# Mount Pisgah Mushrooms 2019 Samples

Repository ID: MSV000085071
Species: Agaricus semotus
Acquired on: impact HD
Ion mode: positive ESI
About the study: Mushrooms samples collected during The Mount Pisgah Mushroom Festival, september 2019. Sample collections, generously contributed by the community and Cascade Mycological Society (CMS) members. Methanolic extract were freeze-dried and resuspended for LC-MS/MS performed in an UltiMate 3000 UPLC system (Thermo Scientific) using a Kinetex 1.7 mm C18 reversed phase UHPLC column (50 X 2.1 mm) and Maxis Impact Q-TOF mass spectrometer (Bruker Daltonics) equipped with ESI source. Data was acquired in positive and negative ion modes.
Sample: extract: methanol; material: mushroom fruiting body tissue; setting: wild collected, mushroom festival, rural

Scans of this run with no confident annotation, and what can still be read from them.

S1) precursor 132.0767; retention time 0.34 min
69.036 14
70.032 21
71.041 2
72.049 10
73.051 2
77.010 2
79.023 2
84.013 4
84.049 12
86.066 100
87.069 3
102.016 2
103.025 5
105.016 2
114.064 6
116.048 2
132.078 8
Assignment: Ion formula C4H10N3O2+; adduct and structure open. This scan alone may not settle the call. Some main peaks are unassigned, so the spectrum may be mixed.

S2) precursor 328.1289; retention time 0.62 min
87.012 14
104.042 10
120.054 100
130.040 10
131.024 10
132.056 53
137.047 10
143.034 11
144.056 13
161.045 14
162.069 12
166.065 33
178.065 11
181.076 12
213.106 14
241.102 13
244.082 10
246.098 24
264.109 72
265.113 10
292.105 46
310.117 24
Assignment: Precursor loses H2O to 310.117. By mass alone: 130.040 C7H4N3+. No confident formula. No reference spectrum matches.

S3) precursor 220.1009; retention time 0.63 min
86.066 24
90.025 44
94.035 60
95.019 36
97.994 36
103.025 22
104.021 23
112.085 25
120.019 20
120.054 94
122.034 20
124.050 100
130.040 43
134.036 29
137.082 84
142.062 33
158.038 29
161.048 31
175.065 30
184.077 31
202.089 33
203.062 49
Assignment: Precursor loses H2O to 202.089. No confident formula. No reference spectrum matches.

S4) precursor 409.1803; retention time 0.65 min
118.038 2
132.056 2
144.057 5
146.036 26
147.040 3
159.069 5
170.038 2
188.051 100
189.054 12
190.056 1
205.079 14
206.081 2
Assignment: No confident formula. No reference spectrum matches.

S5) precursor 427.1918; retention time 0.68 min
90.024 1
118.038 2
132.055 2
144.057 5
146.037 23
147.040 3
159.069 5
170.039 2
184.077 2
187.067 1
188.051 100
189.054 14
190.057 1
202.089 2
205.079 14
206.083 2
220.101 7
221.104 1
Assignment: No confident formula. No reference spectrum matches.

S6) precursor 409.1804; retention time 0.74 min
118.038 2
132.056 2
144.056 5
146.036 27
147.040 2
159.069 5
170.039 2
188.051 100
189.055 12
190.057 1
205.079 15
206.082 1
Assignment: No confident formula. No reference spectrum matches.

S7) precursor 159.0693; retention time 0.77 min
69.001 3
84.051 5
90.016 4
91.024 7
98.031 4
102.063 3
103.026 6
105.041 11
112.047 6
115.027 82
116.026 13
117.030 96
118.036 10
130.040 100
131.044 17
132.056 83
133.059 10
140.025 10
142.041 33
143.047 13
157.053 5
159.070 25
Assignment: No confident formula. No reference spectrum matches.

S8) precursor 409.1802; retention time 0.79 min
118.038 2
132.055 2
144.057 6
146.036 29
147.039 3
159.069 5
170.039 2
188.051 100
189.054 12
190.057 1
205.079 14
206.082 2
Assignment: No confident formula. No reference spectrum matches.

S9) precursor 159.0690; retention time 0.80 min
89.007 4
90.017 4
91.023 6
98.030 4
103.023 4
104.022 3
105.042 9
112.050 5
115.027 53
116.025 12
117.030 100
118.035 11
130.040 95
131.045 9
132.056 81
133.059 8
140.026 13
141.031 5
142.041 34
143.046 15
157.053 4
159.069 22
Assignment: No confident formula. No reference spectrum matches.

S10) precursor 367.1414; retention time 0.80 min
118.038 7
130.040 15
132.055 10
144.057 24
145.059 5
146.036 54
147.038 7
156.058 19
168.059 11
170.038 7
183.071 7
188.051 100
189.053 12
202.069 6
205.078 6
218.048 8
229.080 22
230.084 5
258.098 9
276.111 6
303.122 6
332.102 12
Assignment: By mass alone: 132.055 C7H6N3+, 130.040 C7H4N3+. No confident formula. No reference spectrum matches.

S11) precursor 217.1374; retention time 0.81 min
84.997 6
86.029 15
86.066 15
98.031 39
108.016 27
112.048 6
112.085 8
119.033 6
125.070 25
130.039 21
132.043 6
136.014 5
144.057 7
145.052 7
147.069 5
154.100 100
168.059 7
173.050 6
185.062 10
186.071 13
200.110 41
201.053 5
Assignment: Precursor loses NH3 to 200.110. No confident formula. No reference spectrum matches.

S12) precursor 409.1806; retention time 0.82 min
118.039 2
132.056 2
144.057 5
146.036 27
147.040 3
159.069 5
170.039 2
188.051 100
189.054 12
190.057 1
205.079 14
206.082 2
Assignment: No confident formula. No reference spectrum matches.

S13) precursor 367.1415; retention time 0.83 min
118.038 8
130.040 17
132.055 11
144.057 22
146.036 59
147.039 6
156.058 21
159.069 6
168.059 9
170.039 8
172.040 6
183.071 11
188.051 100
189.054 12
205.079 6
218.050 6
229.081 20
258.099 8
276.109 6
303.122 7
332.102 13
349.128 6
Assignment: Precursor loses H2O + NH3 to 332.102. By mass alone: 132.055 C7H6N3+. No confident formula. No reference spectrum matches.

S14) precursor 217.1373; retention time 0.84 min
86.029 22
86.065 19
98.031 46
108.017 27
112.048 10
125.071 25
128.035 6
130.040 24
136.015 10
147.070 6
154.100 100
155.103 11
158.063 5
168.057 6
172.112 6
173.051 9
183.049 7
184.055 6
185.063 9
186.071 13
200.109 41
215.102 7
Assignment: Precursor loses NH3 to 200.109. No confident formula. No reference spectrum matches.

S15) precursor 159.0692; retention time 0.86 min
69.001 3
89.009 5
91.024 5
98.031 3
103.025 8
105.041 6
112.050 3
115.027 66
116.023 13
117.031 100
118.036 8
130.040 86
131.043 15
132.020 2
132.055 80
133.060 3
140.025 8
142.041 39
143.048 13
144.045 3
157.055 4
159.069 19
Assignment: No confident formula. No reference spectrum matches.

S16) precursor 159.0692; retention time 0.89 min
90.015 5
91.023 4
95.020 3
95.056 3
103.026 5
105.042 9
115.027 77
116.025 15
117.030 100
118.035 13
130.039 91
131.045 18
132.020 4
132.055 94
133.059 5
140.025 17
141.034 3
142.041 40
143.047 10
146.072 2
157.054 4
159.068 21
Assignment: No confident formula. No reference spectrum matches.

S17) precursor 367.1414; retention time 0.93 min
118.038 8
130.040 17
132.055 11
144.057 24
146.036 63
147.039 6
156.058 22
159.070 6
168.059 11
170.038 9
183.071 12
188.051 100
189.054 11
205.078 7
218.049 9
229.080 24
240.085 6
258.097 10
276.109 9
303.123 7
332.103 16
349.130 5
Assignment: Precursor loses H2O + NH3 to 332.103. By mass alone: 132.055 C7H6N3+, 130.040 C7H4N3+. No confident formula. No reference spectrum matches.

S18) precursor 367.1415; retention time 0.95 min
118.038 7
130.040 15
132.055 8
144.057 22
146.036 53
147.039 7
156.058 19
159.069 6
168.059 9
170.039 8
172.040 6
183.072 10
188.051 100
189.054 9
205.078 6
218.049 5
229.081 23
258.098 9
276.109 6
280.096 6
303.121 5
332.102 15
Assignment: By mass alone: 132.055 C7H6N3+, 130.040 C7H4N3+. No confident formula. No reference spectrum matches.

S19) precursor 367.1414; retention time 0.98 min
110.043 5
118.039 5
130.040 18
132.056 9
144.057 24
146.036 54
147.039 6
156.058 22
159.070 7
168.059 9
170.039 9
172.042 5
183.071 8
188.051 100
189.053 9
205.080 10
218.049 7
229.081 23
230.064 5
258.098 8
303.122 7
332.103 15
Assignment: Precursor loses H2O + NH3 to 332.103. By mass alone: 130.040 C7H4N3+. No confident formula. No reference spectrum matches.

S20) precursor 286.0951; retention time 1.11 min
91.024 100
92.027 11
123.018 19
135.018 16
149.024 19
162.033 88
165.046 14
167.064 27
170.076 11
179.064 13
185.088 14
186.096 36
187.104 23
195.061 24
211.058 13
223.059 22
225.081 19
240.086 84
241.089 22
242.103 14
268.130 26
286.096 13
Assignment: By mass alone: 123.018 C5H3N2O2+. No confident formula. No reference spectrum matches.

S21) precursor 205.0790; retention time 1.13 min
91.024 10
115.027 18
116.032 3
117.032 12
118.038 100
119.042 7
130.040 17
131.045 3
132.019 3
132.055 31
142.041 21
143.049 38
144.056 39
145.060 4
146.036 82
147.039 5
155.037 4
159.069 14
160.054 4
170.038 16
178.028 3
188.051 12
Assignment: No confident formula. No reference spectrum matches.

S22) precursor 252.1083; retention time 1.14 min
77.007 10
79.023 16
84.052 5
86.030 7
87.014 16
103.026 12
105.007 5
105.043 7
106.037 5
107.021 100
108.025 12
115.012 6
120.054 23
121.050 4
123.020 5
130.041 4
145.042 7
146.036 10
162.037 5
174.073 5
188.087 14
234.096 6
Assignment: Candidate ion formulas, none certain: C9H18NO7+ (28% of fragment height). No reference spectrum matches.
